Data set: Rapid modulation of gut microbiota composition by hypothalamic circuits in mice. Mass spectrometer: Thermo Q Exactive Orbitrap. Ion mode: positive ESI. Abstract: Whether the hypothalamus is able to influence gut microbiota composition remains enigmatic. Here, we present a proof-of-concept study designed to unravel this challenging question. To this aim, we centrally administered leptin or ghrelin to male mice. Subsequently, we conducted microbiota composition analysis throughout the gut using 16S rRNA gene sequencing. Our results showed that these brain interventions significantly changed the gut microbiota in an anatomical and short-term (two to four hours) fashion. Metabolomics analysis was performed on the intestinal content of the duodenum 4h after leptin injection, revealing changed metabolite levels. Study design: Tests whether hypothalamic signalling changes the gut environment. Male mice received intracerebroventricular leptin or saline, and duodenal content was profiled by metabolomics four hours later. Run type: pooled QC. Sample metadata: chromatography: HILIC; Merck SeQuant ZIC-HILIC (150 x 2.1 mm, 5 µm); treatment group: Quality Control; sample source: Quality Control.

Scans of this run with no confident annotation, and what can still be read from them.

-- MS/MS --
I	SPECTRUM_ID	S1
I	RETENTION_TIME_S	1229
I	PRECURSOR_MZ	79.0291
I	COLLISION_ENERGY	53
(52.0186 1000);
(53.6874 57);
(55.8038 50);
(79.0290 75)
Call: C4H3N2+; most likely C4H2N2 as [M+H]+. No structure assigned. This scan alone may not settle the call.
Possible structures for C4H2N2 [M+H]+ (probability): fumaronitrile, N#CC=CC#N, p=0.33; something else, p=0.67
Peaks: 52.0186 C3H2N+ (HCN lost); 79.0290 C4H3N2+ precursor

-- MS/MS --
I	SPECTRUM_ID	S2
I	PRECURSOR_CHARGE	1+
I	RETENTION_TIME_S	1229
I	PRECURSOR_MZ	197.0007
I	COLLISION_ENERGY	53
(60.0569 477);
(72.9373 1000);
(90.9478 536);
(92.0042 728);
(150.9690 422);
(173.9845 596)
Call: Reads as inorganic or metal-containing ion.

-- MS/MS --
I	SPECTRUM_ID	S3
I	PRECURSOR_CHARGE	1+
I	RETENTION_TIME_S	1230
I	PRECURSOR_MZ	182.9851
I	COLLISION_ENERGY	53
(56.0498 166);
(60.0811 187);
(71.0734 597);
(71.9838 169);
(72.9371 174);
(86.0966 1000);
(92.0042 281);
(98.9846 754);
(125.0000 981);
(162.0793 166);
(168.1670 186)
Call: Reads as inorganic or metal-containing ion. This scan alone may not settle the call.

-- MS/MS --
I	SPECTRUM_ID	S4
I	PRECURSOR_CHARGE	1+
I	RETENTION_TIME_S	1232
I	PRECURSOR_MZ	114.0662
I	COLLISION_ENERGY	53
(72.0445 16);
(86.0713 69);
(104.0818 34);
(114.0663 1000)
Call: [M+H]+ of C4H7N3O, probably Creatinine, CN1CC(=O)NC1=N.
Possible structures (probability): Creatinine, CN1CC(=O)NC1=N as [M+H]+, p=0.71; Creatine, CN(CC(=O)O)C(=N)N as [M+H-H2O]+, p=0.05; something else, p=0.24
Peaks: 72.0445 C3H6NO+ (CH2N2 lost); 86.0713 C3H8N3+ (CO lost); 114.0663 C4H8N3O+ precursor

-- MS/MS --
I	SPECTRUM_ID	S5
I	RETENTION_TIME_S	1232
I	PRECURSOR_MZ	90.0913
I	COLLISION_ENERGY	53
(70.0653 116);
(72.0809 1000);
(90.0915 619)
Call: [M+H]+ of C4H11NO, probably Dimethylethanolamine, CN(C)CCO. Class: Organonitrogen compounds.
Possible structures for C4H11NO [M+H]+ (probability): Dimethylethanolamine, CN(C)CCO, p=0.77; something else, p=0.23
Peaks: 72.0809 C4H10N+ (H2O lost); 90.0915 C4H12NO+ precursor

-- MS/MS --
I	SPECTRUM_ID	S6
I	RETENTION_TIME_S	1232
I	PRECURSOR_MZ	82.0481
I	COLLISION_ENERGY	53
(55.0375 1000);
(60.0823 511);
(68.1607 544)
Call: Ion formula C4H5N2+; adduct and structure open. What was isolated is the M+1 isotope of that ion.

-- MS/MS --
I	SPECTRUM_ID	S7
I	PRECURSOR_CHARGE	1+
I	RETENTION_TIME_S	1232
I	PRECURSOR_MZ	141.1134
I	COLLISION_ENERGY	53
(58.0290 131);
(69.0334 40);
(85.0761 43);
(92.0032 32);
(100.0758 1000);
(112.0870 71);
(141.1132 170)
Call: Ion formula C6H13N4+; adduct and structure open.

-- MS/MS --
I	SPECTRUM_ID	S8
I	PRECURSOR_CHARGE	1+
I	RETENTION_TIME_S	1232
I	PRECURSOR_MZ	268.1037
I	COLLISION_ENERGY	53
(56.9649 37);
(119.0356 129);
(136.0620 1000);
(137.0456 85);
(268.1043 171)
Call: [M+H]+ of C10H13N5O4, probably Adenosine, Nc1ncnc2c1ncn2C1OC(CO)C(O)C1O. Class: Purine nucleosides.
Possible structures for C10H13N5O4 [M+H]+ (probability): Adenosine, Nc1ncnc2c1ncn2C1OC(CO)C(O)C1O, p=0.84; something else, p=0.16
Peaks: 119.0356 C5H3N4+; 136.0620 C5H6N5+ protonated adenine; 137.0456 C5H5N4O+; 268.1043 C10H14N5O4+ precursor
